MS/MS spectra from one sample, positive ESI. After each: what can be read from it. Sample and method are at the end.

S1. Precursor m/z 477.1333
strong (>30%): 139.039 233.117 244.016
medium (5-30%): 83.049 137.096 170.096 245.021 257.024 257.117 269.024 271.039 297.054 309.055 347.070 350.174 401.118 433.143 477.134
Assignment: Likely calcium adduct ion: CaC18H31NO9S+. Retention 4.8 min.

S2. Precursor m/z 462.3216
strong (>30%): 214.107 [C10H16NO4+] 340.226 355.223 358.237 [C22H32NO3+]
medium (5-30%): 59.049 [C3H7O+] 145.101 [C11H13+] 170.117 [C9H16NO2+] 182.117 [C10H16NO2+] 196.096 [C10H14NO3+] 196.133 [C11H18NO2+] 213.164 [C16H21+] 215.111 359.240 386.268 [C24H36NO3+] 394.273 [C26H36NO2+] 412.284 [C26H38NO3+] 444.310 [C27H42NO4+] 462.318 [precursor]
Assignment: Likely formula C27H43NO5 ([M+H]+, ion C27H44NO5+). Retention 8.3 min.

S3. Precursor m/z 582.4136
strong (>30%): 278.247 [C18H32NO+]
medium (5-30%): 70.065 [C4H8N+] 279.251
weak (<5%): 541.226
Assignment: Ion formula probably C36H56NO5+. Retention 5.3 min.
Structure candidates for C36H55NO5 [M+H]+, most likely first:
COC(=O)C1(C)CCC2(C)CCC3(C)C(=CC(=O)C4C5(C)CCC(OC(=O)C6CCCN6)C(C)(C)C5CCC43C)C2C1, p=0.10
something else, p=0.90

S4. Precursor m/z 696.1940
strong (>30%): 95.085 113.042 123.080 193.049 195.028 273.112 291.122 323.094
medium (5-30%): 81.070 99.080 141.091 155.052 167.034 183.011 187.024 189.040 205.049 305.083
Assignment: Fragments with one fitting formula: 141.091 C8H13O2+, 123.080 C8H11O+, 99.080 C6H11O+, 95.085 C7H11+, 81.070 C6H9+. No formula scored well. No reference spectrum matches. Retention 5.9 min.

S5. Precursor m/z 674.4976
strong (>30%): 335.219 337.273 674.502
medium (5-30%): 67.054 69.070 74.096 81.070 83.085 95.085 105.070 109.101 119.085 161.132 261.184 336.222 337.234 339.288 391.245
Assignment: Fragments with one fitting formula: 161.132 C12H17+, 119.085 C9H11+, 109.101 C8H13+, 105.070 C8H9+, 95.085 C7H11+, 83.085 C6H11+, 81.070 C6H9+, 74.096 C4H12N+, 69.070 C5H9+, 67.054 C5H7+. No formula scored well. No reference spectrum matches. Retention 9.9 min.

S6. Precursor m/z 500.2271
strong (>30%): 154.050 [C7H8NO3+] 210.112 [C11H16NO3+] 303.122 [C17H19O5+]
medium (5-30%): 81.070 [C6H9+] 87.044 [C4H7O2+] 163.039 [C9H7O3+] 181.049 [C9H9O4+] 189.018 189.055 [C11H9O3+] 205.050 [C11H9O4+] 207.028 [C10H7O5+] 217.049 [C12H9O4+] 257.117 [C16H17O3+] 285.112 [C17H17O4+] 304.125 460.238 468.271
weak (<5%): 259.134
Assignment: Likely formula C27H33NO8 ([M+H]+, ion C27H34NO8+). Retention 7.9 min.

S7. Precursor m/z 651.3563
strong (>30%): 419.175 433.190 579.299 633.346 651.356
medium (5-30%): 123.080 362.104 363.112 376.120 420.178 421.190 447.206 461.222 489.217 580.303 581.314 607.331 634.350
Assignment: Neutral losses: H2O to 633.346. Fragments with one fitting formula: 123.080 C8H11O+. No formula scored well. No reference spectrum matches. Retention 7.9 min.

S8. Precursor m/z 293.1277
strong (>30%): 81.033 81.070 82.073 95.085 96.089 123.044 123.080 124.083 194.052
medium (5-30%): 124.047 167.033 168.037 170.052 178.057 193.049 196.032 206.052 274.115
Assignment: Fragments with one fitting formula: 123.080 C8H11O+, 123.044 C7H7O2+, 95.085 C7H11+, 81.070 C6H9+, 81.033 C5H5O+. No formula scored well. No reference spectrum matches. Retention 4.4 min.

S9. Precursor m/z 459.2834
strong (>30%): 161.132 [C12H17+] 190.086 [C11H12NO2+] 208.096 [C11H14NO3+] 282.184 [C19H24NO+] 324.195 [C21H26NO2+] 352.190 396.215 [C24H30NO4+] 414.226 [C24H32NO5+]
medium (5-30%): 71.049 [C4H7O+] 81.070 [C6H9+] 86.096 [C5H12N+] 95.085 [C7H11+] 105.070 [C8H9+] 121.065 [C8H9O+] 121.101 162.055 [C9H8NO2+] 164.070 [C9H10NO2+] 441.258
Assignment: Ion formula probably C26H39N2O5+. Retention 5.2 min.

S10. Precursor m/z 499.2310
strong (>30%): 235.132 [C14H19O3+]
medium (5-30%): 139.039 [C7H7O3+] 159.116 [C12H15+] 175.111 [C12H15O+] 203.106 [C13H15O2+] 236.136 265.107 [C14H17O5+] 499.229 [precursor]
weak (<5%): 83.049 147.117 157.101 185.096 189.127 [C13H17O+] 191.143 193.122 207.138 247.096 481.219
Assignment: Likely formula C28H34O8 ([M+H]+, ion C28H35O8+). Retention 5.8 min.

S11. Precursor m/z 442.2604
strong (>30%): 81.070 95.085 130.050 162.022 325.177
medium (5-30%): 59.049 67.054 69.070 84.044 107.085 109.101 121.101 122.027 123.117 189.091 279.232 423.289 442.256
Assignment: Tentative formulas, best first: C23H40NO5S+ 0.50. Top candidate: [M+H]+ of C23H39NO5S. Under C23H40NO5S+: main product ions: 279.232 C18H31O2+, 189.091 C12H13O2+, 162.022 C5H8NO3S+, 130.050 C5H8NO3+, 123.117 C9H15+, 122.027 C3H8NO2S+, 109.101 C8H13+, 107.085 C8H11+, 95.085 C7H11+, 84.044 C4H6NO+, 81.070 C6H9+, 69.070 C5H9+, 67.054 C5H7+, 59.049 C3H7O+. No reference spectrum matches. Retention 6.2 min.

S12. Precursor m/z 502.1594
strong (>30%): 466.182 [C24H29NNaO7+] 502.160 [precursor]
medium (5-30%): 422.193 [C23H29NNaO5+]
weak (<5%): 75.044 81.070 [C6H9+] 86.096 [C5H12N+] 88.075 [C4H10NO+] 93.070 95.085 [C7H11+] 111.080 [C7H11O+] 133.101 139.038 193.049 [C10H9O4+] 212.044 [C8H12ClNNaO2+] 313.105 438.189 [C23H29NNaO6+] 467.184 484.264
Assignment: Ion formula probably C24H30ClNNaO7+. Retention 5.2 min.

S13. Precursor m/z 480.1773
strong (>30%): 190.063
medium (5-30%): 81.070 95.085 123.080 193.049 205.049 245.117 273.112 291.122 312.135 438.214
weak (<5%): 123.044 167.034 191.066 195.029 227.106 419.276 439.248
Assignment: Fragments with one fitting formula: 123.080 C8H11O+, 95.085 C7H11+, 81.070 C6H9+. Tentative formulas, best first: C23H31NO8P+ 0.20. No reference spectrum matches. Retention 5.2 min.

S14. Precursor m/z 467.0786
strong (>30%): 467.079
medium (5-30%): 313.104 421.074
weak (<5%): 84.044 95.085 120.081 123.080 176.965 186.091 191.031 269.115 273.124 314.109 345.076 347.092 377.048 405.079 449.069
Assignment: Neutral losses: CH2O2 to 421.074. Fragments with one fitting formula: 120.081 C8H10N+, 84.044 C4H6NO+. No formula scored well. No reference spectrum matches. Retention 4.3 min.

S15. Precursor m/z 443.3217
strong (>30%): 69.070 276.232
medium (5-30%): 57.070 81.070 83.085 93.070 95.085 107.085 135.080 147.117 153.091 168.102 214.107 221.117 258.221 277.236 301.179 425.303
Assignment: Fragments with one fitting formula: 147.117 C11H15+, 135.080 C9H11O+, 107.085 C8H11+, 95.085 C7H11+, 93.070 C7H9+, 83.085 C6H11+, 81.070 C6H9+, 69.070 C5H9+, 57.070 C4H9+. Tentative formulas, best first: C22H43N4O5+ 0.23. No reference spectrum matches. Retention 7.6 min.

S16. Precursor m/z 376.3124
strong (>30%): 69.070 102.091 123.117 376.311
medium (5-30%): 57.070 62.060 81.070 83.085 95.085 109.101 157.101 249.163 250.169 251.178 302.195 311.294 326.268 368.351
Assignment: Fragments with one fitting formula: 157.101 C12H13+, 123.117 C9H15+, 109.101 C8H13+, 102.091 C5H12NO+, 95.085 C7H11+, 83.085 C6H11+, 81.070 C6H9+, 69.070 C5H9+, 62.060 C2H8NO+, 57.070 C4H9+. No formula scored well. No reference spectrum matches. Retention 8.5 min.

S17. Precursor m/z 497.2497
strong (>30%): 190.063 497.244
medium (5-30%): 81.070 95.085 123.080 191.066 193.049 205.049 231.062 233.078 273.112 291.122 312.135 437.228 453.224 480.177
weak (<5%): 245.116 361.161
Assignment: Fragments with one fitting formula: 123.080 C8H11O+, 95.085 C7H11+, 81.070 C6H9+. Tentative formulas, best first: C27H38NaO7+ 0.30. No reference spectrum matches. Retention 5.2 min.

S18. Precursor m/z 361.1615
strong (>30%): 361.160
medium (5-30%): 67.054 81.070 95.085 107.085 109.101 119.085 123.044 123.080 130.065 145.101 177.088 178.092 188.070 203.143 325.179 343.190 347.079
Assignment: Fragments with one fitting formula: 145.101 C11H13+, 130.065 C9H8N+, 123.080 C8H11O+, 123.044 C7H7O2+, 119.085 C9H11+, 109.101 C8H13+, 107.085 C8H11+, 95.085 C7H11+, 81.070 C6H9+, 67.054 C5H7+. No formula scored well. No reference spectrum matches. Retention 4.5 min.

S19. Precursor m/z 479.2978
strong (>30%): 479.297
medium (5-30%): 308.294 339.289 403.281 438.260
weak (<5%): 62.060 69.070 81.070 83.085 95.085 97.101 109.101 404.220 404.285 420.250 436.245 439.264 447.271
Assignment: Neutral losses: CH4O to 447.271. Fragments with one fitting formula: 109.101 C8H13+, 97.101 C7H13+, 95.085 C7H11+, 83.085 C6H11+, 81.070 C6H9+, 69.070 C5H9+, 62.060 C2H8NO+. No formula scored well. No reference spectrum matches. Retention 6.6 min.

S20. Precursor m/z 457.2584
strong (>30%): 457.258 [precursor]
medium (5-30%): 69.070 [C5H9+] 71.049 [C4H7O+] 142.977 305.245
weak (<5%): 81.070 [C6H9+] 83.085 [C6H11+] 95.085 [C7H11+] 107.085 [C8H11+] 109.101 [C8H13+] 115.075 [C6H11O2+] 119.086 [C9H11+] 123.117 [C9H15+] 135.117 [C10H15+] 156.993 306.248 313.216 [C21H29O2+] 440.238
Assignment: Ion formula probably C27H37O6+. This ion alone may not settle the call. Retention 6.7 min.

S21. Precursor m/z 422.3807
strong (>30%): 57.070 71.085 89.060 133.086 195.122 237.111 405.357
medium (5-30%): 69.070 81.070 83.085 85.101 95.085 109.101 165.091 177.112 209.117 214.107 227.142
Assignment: Fragments with one fitting formula: 133.086 C6H13O3+, 109.101 C8H13+, 95.085 C7H11+, 89.060 C4H9O2+, 85.101 C6H13+, 83.085 C6H11+, 81.070 C6H9+, 71.085 C5H11+, 69.070 C5H9+, 57.070 C4H9+. No formula scored well. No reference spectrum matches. Retention 8.5 min.

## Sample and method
Sample origin: Alternaria
Mass spectrometer: Q Exactive
Extract: ethyl acetate
Time: 3 weeks
Method: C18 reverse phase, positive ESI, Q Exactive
Material: fungal culture extract
Study: Chemical and Genetic Fungal Diversity
MassIVE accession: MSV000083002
